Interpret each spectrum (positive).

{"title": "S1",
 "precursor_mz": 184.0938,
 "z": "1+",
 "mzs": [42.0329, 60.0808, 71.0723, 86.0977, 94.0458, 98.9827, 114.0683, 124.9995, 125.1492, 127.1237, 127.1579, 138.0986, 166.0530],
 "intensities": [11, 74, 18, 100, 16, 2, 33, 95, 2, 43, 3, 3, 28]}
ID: Fragments with one fitting formula: 60.0808 C3H10N+, 42.0329 C2H4N+. Formula: undetermined. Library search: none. Observed at 0.8 min.

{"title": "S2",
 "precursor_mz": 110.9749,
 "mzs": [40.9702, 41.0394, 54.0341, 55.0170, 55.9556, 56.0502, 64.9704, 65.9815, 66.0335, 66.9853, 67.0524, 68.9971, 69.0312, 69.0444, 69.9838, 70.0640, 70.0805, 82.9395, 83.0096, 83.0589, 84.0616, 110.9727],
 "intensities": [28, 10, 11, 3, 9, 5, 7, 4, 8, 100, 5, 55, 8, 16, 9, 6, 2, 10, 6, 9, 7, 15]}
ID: Likely inorganic or metal-containing ion. Confidence 0.80. Observed at 1.1 min.

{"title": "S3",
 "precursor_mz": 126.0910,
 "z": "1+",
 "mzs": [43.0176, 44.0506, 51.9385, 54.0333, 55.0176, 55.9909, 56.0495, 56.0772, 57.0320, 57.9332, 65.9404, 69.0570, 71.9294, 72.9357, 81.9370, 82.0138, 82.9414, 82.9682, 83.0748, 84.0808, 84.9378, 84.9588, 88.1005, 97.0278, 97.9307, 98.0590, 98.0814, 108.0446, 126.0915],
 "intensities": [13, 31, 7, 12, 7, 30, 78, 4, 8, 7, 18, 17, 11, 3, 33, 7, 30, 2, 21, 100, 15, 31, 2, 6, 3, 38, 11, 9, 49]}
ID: C7H12NO+; most likely C7H11NO as [M+H]+. No structure assigned. Confidence 0.83. Observed at 1.2 min.
Peak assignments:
43.0176 C2H3O+ (C5H9N lost)
44.0506 C2H6N+ (C5H6O lost)
54.0333 C3H4N+ (C4H8O lost)
55.0176 C3H3O+ (C4H9N lost)
56.0495 C3H6N+ (C4H6O lost)
84.0808 C5H10N+ (C2H2O lost)
98.0590 C5H8NO+ (C2H4 lost)
126.0915 C7H12NO+ precursor

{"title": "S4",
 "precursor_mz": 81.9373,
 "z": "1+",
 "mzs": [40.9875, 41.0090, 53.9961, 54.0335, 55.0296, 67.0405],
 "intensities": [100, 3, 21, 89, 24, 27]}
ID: Formula: undetermined. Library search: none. Observed at 1.2 min.

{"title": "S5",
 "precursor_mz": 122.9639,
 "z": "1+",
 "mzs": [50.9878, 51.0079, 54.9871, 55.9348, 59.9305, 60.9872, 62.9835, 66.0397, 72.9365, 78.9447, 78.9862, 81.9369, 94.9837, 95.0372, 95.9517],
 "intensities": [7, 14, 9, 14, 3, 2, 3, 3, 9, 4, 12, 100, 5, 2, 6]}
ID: Likely inorganic or metal-containing ion. Confidence 0.80. Observed at 1.2 min.

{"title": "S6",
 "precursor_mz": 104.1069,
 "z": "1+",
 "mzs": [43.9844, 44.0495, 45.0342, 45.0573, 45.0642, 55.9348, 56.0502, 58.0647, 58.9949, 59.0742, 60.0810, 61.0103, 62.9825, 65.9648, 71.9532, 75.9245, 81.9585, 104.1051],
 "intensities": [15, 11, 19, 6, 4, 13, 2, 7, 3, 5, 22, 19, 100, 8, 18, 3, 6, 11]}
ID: Ion formula C5H14NO+; adduct and structure open. Much of the strong signal is not assigned to this ion. Observed at 1.5 min.

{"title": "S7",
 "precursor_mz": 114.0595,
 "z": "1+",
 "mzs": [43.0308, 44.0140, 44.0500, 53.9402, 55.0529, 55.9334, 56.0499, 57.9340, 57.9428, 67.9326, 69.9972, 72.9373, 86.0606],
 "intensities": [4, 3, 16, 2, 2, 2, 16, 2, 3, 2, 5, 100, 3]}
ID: Formula: undetermined. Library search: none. Observed at 1.6 min.

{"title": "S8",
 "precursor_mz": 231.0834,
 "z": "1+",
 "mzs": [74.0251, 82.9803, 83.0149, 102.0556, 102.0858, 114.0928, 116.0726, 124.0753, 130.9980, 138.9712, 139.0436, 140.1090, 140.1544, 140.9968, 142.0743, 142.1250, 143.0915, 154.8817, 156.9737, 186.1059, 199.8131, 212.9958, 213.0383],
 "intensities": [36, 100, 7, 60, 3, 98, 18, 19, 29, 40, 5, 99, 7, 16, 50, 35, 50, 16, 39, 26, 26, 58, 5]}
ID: Fragments with one fitting formula: 143.0915 C5H11N4O+. Formula: undetermined. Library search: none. Observed at 1.6 min.

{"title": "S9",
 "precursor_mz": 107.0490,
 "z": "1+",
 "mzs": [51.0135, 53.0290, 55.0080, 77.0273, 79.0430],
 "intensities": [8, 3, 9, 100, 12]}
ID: Ion formula C7H7O+; adduct and structure open. This scan alone may not settle the call. Much of the strong signal is not assigned to this ion. Observed at 1.8 min.

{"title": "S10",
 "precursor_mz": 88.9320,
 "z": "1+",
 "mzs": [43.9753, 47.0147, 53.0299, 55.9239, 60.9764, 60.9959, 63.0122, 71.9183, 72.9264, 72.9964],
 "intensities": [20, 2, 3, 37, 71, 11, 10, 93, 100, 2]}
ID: Likely inorganic or metal-containing ion. Confidence 0.80. Observed at 1.8 min.

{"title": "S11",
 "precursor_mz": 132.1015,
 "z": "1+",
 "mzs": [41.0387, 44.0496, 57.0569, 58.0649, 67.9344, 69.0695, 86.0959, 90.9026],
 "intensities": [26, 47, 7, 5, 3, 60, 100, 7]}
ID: Tentatively Leucine, CC(C)CC(N)C(=O)O or a related isomer (C6H13NO2, [M+H]+). Class: Carboxylic acids and derivatives. Confidence 0.62. Observed at 1.9 min.
Candidates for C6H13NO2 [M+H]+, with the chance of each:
0.62 Leucine, CC(C)CC(N)C(=O)O
0.13 Isoleucine, CCC(C)C(N)C(=O)O
0.25 other
Peak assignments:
41.0387 C3H5+ (C3H9NO2 lost)
44.0496 C2H6N+ (C4H8O2 lost)
58.0649 C3H8N+ (C3H6O2 lost)
69.0695 C5H9+ (CH5NO2 lost)
86.0959 C5H12N+ (CH2O2 lost)

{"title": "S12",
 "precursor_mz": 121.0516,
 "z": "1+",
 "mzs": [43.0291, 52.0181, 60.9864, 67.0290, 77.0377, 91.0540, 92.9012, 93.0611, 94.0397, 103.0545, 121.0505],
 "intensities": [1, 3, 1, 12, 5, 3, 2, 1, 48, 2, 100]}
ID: [M+H]+ of C5H4N4, probably Purine, c1ncc2nc[nH]c2n1. Confidence 0.85. Observed at 1.9 min.
Candidates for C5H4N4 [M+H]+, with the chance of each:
0.85 Purine, c1ncc2nc[nH]c2n1
0.15 other
Peak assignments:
52.0181 C3H2N+ (C2H3N3 lost)
67.0290 C3H3N2+ (C2H2N2 lost)
94.0397 C4H4N3+ (HCN lost)
121.0505 C5H5N4+ precursor

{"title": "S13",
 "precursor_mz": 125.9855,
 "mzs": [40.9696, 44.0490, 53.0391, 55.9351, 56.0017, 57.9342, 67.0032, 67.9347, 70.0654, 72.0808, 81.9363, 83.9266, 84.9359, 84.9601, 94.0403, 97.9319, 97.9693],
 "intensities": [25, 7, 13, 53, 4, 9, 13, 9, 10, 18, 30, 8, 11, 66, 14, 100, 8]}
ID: Likely inorganic or metal-containing ion. Confidence 0.80. Observed at 2.3 min.

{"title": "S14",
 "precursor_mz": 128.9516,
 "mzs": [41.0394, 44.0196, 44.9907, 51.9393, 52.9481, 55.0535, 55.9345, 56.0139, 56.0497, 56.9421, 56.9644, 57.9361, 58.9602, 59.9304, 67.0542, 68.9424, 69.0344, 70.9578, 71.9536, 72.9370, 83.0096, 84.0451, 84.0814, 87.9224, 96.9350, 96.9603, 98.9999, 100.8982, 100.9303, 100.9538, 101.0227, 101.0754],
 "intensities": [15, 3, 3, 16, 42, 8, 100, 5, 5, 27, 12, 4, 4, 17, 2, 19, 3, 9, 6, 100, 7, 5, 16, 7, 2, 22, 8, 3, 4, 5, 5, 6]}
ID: Likely inorganic or metal-containing ion. Confidence 0.80. Observed at 2.3 min.

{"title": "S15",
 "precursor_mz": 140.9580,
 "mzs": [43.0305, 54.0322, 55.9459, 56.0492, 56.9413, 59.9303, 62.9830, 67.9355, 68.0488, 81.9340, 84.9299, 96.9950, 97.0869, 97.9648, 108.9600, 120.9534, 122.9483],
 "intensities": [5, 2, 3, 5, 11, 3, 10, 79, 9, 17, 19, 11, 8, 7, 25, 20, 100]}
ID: Likely inorganic or metal-containing ion. Confidence 0.80. Observed at 2.4 min.

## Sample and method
Organism or sample type: Homo sapiens
Instrument: 6545 Q-TOF LC/MS
Study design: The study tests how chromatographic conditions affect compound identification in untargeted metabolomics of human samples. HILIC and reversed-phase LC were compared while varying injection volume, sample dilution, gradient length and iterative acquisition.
Method: reversed-phase LC
Dose: 5 uL injection
Project: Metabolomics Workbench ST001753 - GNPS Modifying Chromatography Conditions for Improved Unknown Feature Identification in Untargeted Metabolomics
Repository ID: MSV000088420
